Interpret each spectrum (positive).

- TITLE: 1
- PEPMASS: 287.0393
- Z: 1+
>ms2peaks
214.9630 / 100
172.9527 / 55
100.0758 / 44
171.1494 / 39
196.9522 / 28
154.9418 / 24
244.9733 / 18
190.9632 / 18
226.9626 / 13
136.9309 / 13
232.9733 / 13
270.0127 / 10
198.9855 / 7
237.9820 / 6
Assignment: Likely inorganic or metal-containing ion. RT = 0.3 min

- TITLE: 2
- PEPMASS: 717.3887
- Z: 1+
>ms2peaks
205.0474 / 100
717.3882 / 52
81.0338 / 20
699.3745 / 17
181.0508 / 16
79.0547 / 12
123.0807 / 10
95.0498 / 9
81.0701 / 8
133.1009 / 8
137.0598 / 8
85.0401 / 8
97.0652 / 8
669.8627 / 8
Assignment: Low-mass fragments fit 133.1009 C10H13+, 123.0807 C8H11O+, 97.0652 C6H9O+, 95.0498 C6H7O+, 85.0401 C3H5N2O+, 81.0701 C6H9+, 81.0338 C5H5O+, 79.0547 C6H7+. No confident formula. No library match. RT = 2.8 min

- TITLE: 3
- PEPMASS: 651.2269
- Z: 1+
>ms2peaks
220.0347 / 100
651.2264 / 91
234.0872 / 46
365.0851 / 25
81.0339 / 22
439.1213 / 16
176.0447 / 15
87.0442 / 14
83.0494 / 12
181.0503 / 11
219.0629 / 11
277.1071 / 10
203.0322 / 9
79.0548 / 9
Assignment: Low-mass fragments fit 87.0442 C4H7O2+, 83.0494 C5H7O+, 81.0339 C5H5O+, 79.0548 C6H7+. Ranked ion formulas (unconfirmed): C29H40NaO15+ 0.18. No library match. RT = 3.0 min

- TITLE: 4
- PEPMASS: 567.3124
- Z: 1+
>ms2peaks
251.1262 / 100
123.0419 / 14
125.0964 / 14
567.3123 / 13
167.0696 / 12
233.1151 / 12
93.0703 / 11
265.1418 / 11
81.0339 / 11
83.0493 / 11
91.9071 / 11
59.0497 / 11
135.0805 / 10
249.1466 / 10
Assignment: Low-mass fragments fit 135.0805 C9H11O+, 125.0964 C8H13O+, 93.0703 C7H9+, 83.0493 C5H7O+, 81.0339 C5H5O+, 59.0497 C3H7O+. No confident formula. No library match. RT = 4.2 min

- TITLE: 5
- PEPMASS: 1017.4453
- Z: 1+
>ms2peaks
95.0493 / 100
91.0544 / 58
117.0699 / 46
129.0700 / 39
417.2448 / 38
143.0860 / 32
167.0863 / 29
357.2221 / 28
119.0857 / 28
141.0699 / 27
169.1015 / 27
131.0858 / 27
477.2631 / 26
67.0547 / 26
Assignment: Low-mass fragments fit 169.1015 C13H13+, 167.0863 C13H11+, 143.0860 C11H11+, 141.0699 C11H9+, 131.0858 C10H11+, 129.0700 C10H9+, 119.0857 C9H11+, 117.0699 C9H9+, 95.0493 C6H7O+, 91.0544 C7H7+, 67.0547 C5H7+. No confident formula. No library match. RT = 4.9 min

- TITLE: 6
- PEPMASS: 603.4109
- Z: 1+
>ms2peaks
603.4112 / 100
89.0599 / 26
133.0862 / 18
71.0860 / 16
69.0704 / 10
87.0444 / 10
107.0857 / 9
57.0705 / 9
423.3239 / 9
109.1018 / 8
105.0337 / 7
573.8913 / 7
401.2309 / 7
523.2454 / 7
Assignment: Best ion formula, uncertain: C32H59O10+. This ion alone may not settle the call. RT = 5.3 min.
Assigned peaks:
- 603.4112: C32H59O10+ precursor
- 133.0862: C6H13O3+
- 109.1018: C8H13+
- 107.0857: C8H11+
- 105.0337: C7H5O+
- 89.0599: C4H9O2+
- 87.0444: C4H7O2+
- 71.0860: C5H11+
- 69.0704: C5H9+
- 57.0705: C4H9+

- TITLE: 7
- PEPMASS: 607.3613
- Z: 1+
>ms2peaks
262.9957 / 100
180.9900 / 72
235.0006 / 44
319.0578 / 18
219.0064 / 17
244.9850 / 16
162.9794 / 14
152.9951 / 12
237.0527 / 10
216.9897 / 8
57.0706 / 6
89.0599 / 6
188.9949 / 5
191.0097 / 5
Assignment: Low-mass fragments fit 89.0599 C4H9O2+. Ranked ion formulas (unconfirmed): C30H56O10P+ 0.49. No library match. RT = 6.8 min

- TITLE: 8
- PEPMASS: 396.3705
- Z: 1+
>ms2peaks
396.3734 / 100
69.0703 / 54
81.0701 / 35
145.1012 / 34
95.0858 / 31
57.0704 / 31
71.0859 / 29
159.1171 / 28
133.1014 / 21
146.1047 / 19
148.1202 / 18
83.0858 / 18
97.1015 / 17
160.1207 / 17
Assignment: Best ion formula, uncertain: C29H47+. The selected precursor is its M+1 isotope peak. RT = 7.1 min

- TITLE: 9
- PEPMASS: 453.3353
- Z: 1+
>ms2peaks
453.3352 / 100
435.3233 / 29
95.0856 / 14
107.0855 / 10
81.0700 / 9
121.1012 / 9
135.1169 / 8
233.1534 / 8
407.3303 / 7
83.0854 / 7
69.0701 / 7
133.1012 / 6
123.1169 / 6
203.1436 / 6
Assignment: Best ion formula, uncertain: C30H45O3+. RT = 7.1 min.
Assigned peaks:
- 453.3352: C30H45O3+ precursor
- 407.3303: C29H43O+ (loss of CH2O2)
- 233.1534: C15H21O2+
- 203.1436: C14H19O+
- 135.1169: C10H15+
- 133.1012: C10H13+
- 123.1169: C9H15+
- 121.1012: C9H13+
- 107.0855: C8H11+
- 95.0856: C7H11+
- 83.0854: C6H11+
- 81.0700: C6H9+
- 69.0701: C5H9+

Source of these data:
Organism or sample type: Homo sapiens
MS platform: Q Exactive
Sample: extract: methanol-water (4:1); method: C18 reverse phase, positive ESI, Q Exactive; material: saliva swab; time: day 1; clinical group: Staphylococcus aureus device infection; treatment: bacteriophage therapy with antibiotics
Project: Bacteriophage
Tags: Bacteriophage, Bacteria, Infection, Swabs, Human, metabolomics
